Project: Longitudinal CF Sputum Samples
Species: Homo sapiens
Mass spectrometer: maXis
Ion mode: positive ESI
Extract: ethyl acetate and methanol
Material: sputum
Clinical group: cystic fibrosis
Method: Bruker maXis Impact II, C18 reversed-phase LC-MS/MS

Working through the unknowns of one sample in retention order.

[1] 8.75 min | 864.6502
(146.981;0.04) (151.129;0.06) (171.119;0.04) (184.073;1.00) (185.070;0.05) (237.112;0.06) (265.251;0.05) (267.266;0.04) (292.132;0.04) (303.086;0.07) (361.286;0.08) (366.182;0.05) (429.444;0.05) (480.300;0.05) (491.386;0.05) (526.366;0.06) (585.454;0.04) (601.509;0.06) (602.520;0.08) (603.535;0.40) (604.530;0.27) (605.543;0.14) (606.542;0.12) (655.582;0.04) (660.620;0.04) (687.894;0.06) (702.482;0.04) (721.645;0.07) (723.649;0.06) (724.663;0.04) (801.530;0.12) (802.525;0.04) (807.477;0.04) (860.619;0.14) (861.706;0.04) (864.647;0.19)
Probably PC 42:5, C50H90NO8P, as [M+H]+. A better scan would help confirm this.
Peak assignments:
  864.647 precursor
  721.645 C49H85O3+ loss of CH6NO5P
  660.620 C43H82NO3+
  606.542 C38H72NO4+
  605.543 C39H73O4+
  602.520 C35H73NO4P+
  429.444 C31H57+
  361.286 C27H37+
  265.251 C18H33O+

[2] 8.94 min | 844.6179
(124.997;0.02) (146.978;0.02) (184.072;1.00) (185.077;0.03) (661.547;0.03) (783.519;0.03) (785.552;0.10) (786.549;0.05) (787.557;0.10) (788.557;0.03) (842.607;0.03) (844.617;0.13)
Tentative composition C48H88NNaO7P+.
Peak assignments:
  844.617 precursor
  787.557 C45H81NaO7P+ loss of C3H7N

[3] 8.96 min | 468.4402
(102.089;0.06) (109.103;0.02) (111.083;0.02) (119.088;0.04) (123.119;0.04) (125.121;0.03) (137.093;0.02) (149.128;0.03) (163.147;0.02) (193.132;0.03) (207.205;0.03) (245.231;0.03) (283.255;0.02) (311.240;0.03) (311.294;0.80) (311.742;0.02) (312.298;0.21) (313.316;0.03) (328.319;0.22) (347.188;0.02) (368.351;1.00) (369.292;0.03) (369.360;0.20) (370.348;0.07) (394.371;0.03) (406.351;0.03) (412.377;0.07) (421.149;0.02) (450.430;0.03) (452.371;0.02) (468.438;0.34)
Likely CCCCCCCCCCCCCCCCCC(=O)OCCN1C(C)(C)CC(O)CC1(C)C or a close isomer (C29H57NO3, [M+H]+).
Ranked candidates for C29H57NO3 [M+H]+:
  0.71 CCCCCCCCCCCCCCCCCC(=O)OCCN1C(C)(C)CC(O)CC1(C)C
  0.29 none of these
Peak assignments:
  468.438 precursor
  412.377 C25H50NO3+ loss of C4H8
  368.351 C23H46NO2+ loss of C6H12O
  328.319 C20H42NO2+ loss of C9H16O
  311.294 C20H39O2+ loss of C9H19NO

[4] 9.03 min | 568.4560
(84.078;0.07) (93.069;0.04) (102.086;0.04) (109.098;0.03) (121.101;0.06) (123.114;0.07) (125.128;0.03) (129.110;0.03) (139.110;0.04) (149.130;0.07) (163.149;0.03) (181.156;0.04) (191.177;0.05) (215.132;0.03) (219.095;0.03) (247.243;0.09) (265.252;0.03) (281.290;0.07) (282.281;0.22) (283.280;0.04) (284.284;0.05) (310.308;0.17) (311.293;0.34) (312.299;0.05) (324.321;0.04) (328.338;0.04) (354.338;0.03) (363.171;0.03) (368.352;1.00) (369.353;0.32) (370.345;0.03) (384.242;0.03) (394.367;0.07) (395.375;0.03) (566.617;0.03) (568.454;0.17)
Tentative composition C33H62NO6+. A better scan would help confirm this.

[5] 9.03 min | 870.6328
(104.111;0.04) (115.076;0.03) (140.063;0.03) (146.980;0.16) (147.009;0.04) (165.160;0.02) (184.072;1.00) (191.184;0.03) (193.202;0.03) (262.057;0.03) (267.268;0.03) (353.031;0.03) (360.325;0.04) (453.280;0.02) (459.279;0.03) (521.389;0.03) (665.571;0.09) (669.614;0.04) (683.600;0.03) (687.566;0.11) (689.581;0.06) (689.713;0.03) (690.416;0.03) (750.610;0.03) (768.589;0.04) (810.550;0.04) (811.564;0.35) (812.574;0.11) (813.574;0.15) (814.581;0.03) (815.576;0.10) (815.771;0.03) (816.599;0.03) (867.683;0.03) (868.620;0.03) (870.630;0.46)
Tentatively the lipid PC 44:7 (C52H90NO8P, [M+H-H2O]+).
Peak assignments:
  870.630 precursor
  815.576 C48H82NO7P+•
  813.574 C49H82O7P+ loss of C3H7N

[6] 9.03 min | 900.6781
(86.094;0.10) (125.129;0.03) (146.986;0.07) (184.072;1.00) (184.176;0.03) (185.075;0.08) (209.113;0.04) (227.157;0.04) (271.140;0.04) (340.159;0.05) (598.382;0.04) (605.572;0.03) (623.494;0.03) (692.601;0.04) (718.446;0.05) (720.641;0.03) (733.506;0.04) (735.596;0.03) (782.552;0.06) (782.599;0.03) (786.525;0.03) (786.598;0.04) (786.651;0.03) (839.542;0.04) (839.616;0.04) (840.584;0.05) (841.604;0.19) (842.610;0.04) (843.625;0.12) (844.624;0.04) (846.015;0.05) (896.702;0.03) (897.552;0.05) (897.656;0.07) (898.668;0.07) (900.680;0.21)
Tentative composition C54H95NO7P+.
Peak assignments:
  900.680 precursor
  841.604 C51H86O7P+ loss of C3H9N
  692.601 C43H83NO3P+

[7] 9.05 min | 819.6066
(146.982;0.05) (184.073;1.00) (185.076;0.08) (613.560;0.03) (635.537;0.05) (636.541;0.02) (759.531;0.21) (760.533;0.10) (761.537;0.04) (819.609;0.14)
Tentative composition C48H85NO7P+. What was isolated is the M+1 isotope of that ion.

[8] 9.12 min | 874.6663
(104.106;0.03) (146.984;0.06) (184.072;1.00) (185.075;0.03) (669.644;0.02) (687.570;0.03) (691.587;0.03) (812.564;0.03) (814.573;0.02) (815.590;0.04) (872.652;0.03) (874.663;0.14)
Tentative composition C52H93NO7P+. A better scan would help confirm this.
Peak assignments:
  874.663 precursor
  146.984 C4H4O4P+

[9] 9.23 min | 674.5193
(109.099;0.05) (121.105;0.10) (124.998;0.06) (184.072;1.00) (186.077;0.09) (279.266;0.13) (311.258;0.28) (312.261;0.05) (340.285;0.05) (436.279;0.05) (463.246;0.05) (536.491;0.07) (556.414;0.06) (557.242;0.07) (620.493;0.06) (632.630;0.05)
Likely formula C36H69N2O6P ([M+NH4]+, ion C36H73N3O6P+).
Peak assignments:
  556.414 C30H59N3O4P+ loss of C6H14O2
  436.279 C21H43NO6P+
  279.266 C19H35O+

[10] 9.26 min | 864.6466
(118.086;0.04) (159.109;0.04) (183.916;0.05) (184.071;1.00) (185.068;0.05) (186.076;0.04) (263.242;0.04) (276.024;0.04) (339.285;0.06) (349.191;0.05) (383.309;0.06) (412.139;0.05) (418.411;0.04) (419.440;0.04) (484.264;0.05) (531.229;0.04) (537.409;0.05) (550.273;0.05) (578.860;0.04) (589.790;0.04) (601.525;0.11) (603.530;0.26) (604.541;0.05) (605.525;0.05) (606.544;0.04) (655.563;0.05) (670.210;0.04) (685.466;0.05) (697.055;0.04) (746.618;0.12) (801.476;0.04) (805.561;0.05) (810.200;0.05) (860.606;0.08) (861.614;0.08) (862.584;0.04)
Likely formula C50H90NO8P ([M+H]+, ion C50H91NO8P+). Likely class: Glycerophospholipids.
Peak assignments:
  805.561 C47H82O8P+ loss of C3H9N
  655.563 C43H75O4+
  603.530 C39H71O4+
  601.525 C36H74O4P+
  383.309 C23H43O4+
  339.285 C21H39O3+
  276.024 C9H11NO7P+

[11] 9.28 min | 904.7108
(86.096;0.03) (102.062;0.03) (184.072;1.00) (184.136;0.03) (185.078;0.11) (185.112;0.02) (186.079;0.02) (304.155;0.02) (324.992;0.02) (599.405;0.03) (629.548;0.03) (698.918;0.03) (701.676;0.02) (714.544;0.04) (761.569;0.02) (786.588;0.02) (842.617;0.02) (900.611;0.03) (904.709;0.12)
Tentatively the lipid PC O-46:6 (C54H98NO7P, [M+H]+). A better scan would help confirm this.

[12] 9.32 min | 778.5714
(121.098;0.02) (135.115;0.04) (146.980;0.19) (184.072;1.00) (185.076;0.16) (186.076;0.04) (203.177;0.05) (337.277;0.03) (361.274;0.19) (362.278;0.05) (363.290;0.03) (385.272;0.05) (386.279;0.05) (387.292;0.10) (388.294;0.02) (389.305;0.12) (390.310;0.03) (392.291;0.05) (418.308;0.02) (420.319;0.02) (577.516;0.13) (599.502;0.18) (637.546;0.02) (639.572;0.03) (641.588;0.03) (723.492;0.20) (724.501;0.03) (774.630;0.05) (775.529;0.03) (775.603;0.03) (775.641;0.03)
Likely formula C45H80NO7P ([M+H]+, ion C45H81NO7P+).
Peak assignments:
  389.305 C28H39N+•
  385.272 C25H37O3+
  361.274 C26H35N+•
  203.177 C15H23+

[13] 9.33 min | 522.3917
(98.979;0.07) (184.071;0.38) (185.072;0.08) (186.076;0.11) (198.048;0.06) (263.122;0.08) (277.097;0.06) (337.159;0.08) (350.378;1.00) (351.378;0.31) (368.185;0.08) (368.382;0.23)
Tentative composition C27H57NO6P+. A better scan would help confirm this.

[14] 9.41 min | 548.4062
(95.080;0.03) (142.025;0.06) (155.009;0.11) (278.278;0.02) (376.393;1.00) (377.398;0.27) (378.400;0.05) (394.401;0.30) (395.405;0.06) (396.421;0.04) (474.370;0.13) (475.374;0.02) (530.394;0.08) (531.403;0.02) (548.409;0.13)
Probably LPE O-24:2, C29H58NO6P, as [M+H]+.
Peak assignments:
  548.409 precursor
  530.394 C29H57NO5P+ loss of H2O
  394.401 C26H52NO+ loss of C3H7O5P
  376.393 C26H50N+ loss of C3H9O6P
  155.009 C3H8O5P+
  142.025 C2H9NO4P+

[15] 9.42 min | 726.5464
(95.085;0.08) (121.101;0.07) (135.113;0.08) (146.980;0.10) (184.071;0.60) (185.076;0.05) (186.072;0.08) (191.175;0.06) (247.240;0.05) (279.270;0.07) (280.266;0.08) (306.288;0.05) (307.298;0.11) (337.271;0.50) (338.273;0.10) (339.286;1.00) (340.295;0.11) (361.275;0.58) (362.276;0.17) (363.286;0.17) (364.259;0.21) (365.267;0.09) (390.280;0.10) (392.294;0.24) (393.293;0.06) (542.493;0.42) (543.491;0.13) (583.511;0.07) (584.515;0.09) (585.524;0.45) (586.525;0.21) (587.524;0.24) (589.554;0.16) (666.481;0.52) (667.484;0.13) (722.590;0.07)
Tentative composition C41H77NO7P+. Likely class: Glycerophospholipids.
Peak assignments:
  666.481 C38H69NO6P+ loss of C3H8O
  589.554 C39H73O3+ loss of C2H4NO4P
  393.293 C24H41O4+
  365.267 C22H37O4+
  363.286 C23H39O3+
  361.275 C26H35N+•
  340.295 C24H38N+
  339.286 C21H39O3+
  337.271 C21H37O3+
  307.298 C21H39O+
  247.240 C18H31+
  121.101 C9H13+
  95.085 C7H11+

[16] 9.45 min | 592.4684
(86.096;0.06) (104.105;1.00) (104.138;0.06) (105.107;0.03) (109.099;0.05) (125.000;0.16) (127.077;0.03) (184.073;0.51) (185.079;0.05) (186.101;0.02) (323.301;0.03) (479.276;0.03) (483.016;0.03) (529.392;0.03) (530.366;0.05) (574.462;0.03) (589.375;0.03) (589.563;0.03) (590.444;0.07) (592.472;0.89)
Low-mass fragments fit 104.105 C5H14NO+, 86.096 C5H12N+. Often a marker: 104.105 (choline); isomers are possible. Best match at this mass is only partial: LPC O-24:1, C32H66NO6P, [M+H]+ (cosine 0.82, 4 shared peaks).
